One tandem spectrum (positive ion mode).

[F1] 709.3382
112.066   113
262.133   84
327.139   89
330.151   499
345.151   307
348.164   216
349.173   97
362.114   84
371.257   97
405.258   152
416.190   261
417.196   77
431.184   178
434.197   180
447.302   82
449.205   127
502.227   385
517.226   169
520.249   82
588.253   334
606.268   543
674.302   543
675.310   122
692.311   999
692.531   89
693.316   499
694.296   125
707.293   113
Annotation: Candidate ion formulas, none certain: C44H45N4O5+, score 0.17; C42H46N4NaO5+, score 0.16. Precursor loses NH3 to 692.311, H2O + NH3 to 674.302. Observed at 941 s.

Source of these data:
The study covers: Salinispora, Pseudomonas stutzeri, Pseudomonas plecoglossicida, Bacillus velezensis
MS platform: micrOTOF-Q II
Preparation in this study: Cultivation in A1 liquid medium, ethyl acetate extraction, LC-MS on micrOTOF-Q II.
This injection: material: culture extract; extract: ethyl acetate; medium: A1 liquid medium
Dataset: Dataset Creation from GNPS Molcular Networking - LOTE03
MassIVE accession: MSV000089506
